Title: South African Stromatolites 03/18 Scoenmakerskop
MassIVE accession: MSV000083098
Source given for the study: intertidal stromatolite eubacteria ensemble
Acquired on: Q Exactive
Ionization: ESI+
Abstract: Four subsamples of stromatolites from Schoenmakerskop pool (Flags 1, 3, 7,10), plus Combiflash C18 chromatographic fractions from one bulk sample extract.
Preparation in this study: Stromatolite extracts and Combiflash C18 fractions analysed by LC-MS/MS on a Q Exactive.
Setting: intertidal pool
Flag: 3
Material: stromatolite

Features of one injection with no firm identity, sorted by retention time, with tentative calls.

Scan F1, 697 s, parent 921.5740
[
253.1331:5 C16H17N2O+
543.2245:6 C30H31N4O6+
544.2308:10 C32H34NO7+
611.2515:17 C34H35N4O7+
643.2769:100 C35H39N4O8+
921.5726:49 precursor
]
Ion formula probably C55H77N4O8+. Confidence 0.58.

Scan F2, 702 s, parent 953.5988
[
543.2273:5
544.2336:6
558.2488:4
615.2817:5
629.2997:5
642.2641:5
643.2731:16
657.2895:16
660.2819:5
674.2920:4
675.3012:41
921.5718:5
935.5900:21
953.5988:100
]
Losses from the precursor: H2O to 935.5900, CH4O to 921.5718. Formula: undetermined. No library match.

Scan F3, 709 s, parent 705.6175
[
81.0702:6 C6H9+
95.0856:6 C7H11+
109.1012:4 C8H13+
115.0867:47 C5H11N2O+
116.0707:21 C5H10NO2+
350.2696:6 C21H36NO3+
364.2850:7 C22H38NO3+
378.3006:27 C23H40NO3+
405.3478:11 C25H45N2O2+
406.3309:3 C25H44NO3+
423.3581:9 C25H47N2O3+
437.3741:4 C26H49N2O3+
618.4760:5
705.6158:100 precursor
]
Likely formula C43H80N2O5 ([M+H]+, ion C43H81N2O5+). Class: Carboxylic acids and derivatives. A better scan would help confirm this. Confidence 0.84.
Ranked candidates for C43H80N2O5 [M+H]+: CCCCCCCCC=CCCCCCCCC(=O)OC(CCCCCCCC=CCCCCCCCC)CC(=O)NC(CCCN)C(=O)O (in silico), p=16%; CCCCCCCCC=CCCCCCCCC(=O)OC(C=CCCCCCCCC)CCCCCCCCC(=O)NC(CCCN)C(=O)O, p=5%; none of these, p=79%

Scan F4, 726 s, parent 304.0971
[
80.0497:1 C5H6N+
91.0543:1
91.9046:1
233.0837:5 C16H11NO+•
244.0762:1
260.0707:3 C17H10NO2+ (loss of C2H4O)
261.0787:20 C17H11NO2+•
272.0701:3 C18H10NO2+ (loss of CH4O)
288.0656:1 C18H10NO3+ (loss of CH4)
289.0735:11 C18H11NO3+•
304.0970:100 precursor
]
Likely formula C19H13NO3 ([M+H]+, ion C19H14NO3+). Confidence 0.88.
Ranked candidates for C19H13NO3 [M+H]+: 8-(1H-indol-3-yl)-2-methoxynaphthalene-1,4-dione, COC1=CC(=O)c2cccc(-c3c[nH]c4ccccc34)c2C1=O, p=30%; none of these, p=70%

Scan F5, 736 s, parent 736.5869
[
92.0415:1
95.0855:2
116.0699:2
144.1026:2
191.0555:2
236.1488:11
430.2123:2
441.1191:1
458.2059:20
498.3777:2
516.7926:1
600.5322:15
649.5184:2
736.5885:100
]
Fragments with one fitting formula: 144.1026 C7H14NO2+, 116.0699 C5H10NO2+, 95.0855 C7H11+. Formula: undetermined. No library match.

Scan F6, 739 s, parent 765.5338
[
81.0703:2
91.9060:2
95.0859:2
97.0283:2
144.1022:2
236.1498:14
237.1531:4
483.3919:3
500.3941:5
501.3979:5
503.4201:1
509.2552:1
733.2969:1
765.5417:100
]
Fragments with one fitting formula: 95.0859 C7H11+, 81.0703 C6H9+. Formula: undetermined. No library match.

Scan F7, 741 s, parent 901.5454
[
491.2077:3
521.2178:12 C31H29N4O4+
563.2289:100 C33H31N4O5+
581.2413:13 C33H33N4O6+
622.2409:10 C35H34N4O7+•
623.2501:62 C35H35N4O7+
859.5398:5 C53H71N4O6+ (loss of C2H2O)
901.5497:12 precursor
]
Ion formula probably C55H73N4O7+. Confidence 0.64.
Ranked candidates for C55H72N4O7 [M+H]+: C=CC1=C(C)C2=NC1=CC1=NC(=C(CC)C1=CO)C=c1[nH]c3c(c1C)C(=O)C(O)(C(=O)OC)C=3C1=NC(=C2)C(C)C1CCC(=O)OCC=C(C)CCCC(C)CCCC(C)CCCC(C)C, p=50%; none of these, p=50%

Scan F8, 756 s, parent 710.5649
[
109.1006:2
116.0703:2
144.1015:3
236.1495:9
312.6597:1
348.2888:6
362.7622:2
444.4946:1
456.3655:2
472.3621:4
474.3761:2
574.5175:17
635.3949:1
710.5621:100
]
Fragments with one fitting formula: 116.0703 C5H10NO2+. Formula: undetermined. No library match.

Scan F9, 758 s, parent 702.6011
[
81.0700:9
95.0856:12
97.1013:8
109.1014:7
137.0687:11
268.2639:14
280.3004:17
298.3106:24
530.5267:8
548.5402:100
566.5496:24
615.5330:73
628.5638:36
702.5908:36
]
Candidate ion formulas, none certain: C44H80NO5+ (score 0.72, explains 95%). Under C44H80NO5+: fragment formulas: 628.5638 C41H74NO3+, 615.5330 C40H71O4+, 566.5496 C36H72NO3+, 548.5402 C36H70NO2+, 530.5267 C36H68NO+, 298.3106 C19H40NO+, 280.3004 C19H38N+, 268.2639 C17H34NO+, 109.1014 C8H13+, 97.1013 C7H13+, 95.0856 C7H11+, 81.0700 C6H9+. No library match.

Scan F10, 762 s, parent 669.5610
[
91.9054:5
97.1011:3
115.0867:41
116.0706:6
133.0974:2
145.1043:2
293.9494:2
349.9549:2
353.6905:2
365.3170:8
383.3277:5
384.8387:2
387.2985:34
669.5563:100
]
Fragments with one fitting formula: 116.0706 C5H10NO2+, 115.0867 C5H11N2O+, 97.1011 C7H13+. Formula: undetermined. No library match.

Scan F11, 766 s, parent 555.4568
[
81.0702:96 C6H9+
93.0699:55 C7H9+
95.0856:83 C7H11+
105.0700:62 C8H9+
107.0857:51 C8H11+
109.1012:45 C8H13+
119.0855:84 C9H11+
121.1012:39 C9H13+
133.1014:57 C10H13+
145.1013:100 C11H13+
157.1014:72 C12H13+
159.1169:45 C12H15+
183.1171:38 C14H15+
209.1332:33 C16H17+
]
Likely formula C40H58O ([M+H]+, ion C40H59O+). Class: Prenol lipids. Confidence 0.76.

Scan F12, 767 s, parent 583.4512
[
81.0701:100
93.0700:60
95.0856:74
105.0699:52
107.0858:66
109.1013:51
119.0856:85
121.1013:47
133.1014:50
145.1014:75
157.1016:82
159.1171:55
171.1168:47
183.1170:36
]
Candidate ion formulas, none certain: C41H59O2+ (score 0.66, explains 100%). Under C41H59O2+: fragment formulas: 183.1170 C14H15+, 171.1168 C13H15+, 159.1171 C12H15+, 157.1016 C12H13+, 145.1014 C11H13+, 133.1014 C10H13+, 121.1013 C9H13+, 119.0856 C9H11+, 109.1013 C8H13+, 107.0858 C8H11+, 105.0699 C8H9+, 95.0856 C7H11+, 93.0700 C7H9+, 81.0701 C6H9+. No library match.

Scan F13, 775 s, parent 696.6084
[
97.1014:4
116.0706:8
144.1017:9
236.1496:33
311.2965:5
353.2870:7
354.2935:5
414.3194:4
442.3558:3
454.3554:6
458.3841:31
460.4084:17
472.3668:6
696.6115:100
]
Fragments with one fitting formula: 116.0706 C5H10NO2+, 97.1014 C7H13+. Formula: undetermined. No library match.

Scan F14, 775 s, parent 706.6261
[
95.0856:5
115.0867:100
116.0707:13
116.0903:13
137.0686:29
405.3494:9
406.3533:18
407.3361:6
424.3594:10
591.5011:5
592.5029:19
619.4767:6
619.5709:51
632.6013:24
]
Fragments with one fitting formula: 116.0707 C5H10NO2+, 115.0867 C5H11N2O+, 95.0856 C7H11+. Formula: undetermined. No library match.

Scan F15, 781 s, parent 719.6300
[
81.0701:5 C6H9+
83.0856:2 C6H11+
95.0856:5 C7H11+
97.1012:2
109.1013:3 C8H13+
116.0706:22 C5H10NO2+
121.1012:2
263.2369:3 C18H31O+
332.2953:2 C22H38NO+
334.3110:2
378.3006:53 C23H40NO3+
437.3735:6 C26H49N2O3+
719.6301:100 precursor
]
Ion formula probably C44H83N2O5+. Confidence 0.52.

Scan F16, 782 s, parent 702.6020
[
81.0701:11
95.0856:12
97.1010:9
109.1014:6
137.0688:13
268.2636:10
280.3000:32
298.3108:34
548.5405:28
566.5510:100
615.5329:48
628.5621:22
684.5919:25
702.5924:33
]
Losses from the precursor: H2O to 684.5919. Fragments with one fitting formula: 109.1014 C8H13+, 97.1010 C7H13+, 95.0856 C7H11+, 81.0701 C6H9+. Candidate ion formulas, none certain: C42H81NNaO5+ (score 0.32, explains 95%). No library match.

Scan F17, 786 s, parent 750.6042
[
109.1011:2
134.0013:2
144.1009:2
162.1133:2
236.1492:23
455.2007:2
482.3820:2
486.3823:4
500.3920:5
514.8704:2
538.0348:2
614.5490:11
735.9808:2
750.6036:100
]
Fragments with one fitting formula: 162.1133 C7H16NO3+, 109.1011 C8H13+. Formula: undetermined. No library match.

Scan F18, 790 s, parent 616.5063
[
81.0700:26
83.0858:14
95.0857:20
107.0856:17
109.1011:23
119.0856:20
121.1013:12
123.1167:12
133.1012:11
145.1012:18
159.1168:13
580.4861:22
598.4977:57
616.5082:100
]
Losses from the precursor: H2O to 598.4977, 2 H2O to 580.4861. Fragments with one fitting formula: 159.1168 C12H15+, 145.1012 C11H13+, 133.1012 C10H13+, 123.1167 C9H15+, 121.1013 C9H13+, 119.0856 C9H11+, 109.1011 C8H13+, 107.0856 C8H11+, 95.0857 C7H11+, 83.0858 C6H11+, 81.0700 C6H9+. Candidate ion formulas, none certain: C42H66NO2+ (score 0.45, explains 100%). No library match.

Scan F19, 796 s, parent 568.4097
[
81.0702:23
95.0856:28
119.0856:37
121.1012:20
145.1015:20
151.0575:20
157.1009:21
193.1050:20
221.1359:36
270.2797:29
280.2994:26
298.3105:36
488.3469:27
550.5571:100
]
Fragments with one fitting formula: 157.1009 C12H13+, 145.1015 C11H13+, 121.1012 C9H13+, 119.0856 C9H11+, 95.0856 C7H11+, 81.0702 C6H9+. Formula: undetermined. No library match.

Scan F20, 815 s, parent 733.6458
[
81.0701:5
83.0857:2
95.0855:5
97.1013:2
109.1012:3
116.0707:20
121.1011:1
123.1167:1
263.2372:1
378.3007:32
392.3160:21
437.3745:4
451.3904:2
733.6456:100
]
Fragments with one fitting formula: 116.0707 C5H10NO2+, 109.1012 C8H13+, 95.0855 C7H11+, 83.0857 C6H11+, 81.0701 C6H9+. Candidate ion formulas, none certain: C45H85N2O5+ (score 0.13, explains 97%). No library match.

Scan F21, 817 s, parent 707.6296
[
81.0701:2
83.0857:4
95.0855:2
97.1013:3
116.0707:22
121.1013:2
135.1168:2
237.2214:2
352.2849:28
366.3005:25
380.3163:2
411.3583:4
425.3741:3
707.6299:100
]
Fragments with one fitting formula: 135.1168 C10H15+, 121.1013 C9H13+, 116.0707 C5H10NO2+, 97.1013 C7H13+, 95.0855 C7H11+, 83.0857 C6H11+, 81.0701 C6H9+. Candidate ion formulas, none certain: C43H83N2O5+ (score 0.21, explains 100%). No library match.

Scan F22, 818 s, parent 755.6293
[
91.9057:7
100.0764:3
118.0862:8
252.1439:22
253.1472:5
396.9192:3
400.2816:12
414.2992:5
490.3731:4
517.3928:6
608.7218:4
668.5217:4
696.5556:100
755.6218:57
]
Losses from the precursor: C3H9N to 696.5556. Fragments with one fitting formula: 118.0862 C5H12NO2+. Formula: undetermined. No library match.

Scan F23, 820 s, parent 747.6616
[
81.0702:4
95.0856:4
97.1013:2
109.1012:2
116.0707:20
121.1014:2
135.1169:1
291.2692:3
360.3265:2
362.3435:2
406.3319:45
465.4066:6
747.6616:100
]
Fragments with one fitting formula: 116.0707 C5H10NO2+, 109.1012 C8H13+, 95.0856 C7H11+, 81.0702 C6H9+. Candidate ion formulas, none certain: C46H87N2O5+ (score 0.11, explains 97%). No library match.

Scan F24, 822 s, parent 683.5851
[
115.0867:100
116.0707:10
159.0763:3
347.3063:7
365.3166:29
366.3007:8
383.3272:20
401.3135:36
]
Fragments with one fitting formula: 116.0707 C5H10NO2+, 115.0867 C5H11N2O+. Formula: undetermined. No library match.

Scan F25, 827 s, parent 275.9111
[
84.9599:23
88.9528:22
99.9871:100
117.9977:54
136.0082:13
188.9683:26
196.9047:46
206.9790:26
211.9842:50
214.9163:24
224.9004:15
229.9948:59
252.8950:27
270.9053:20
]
Likely inorganic or metal-containing ion. Confidence 0.80.
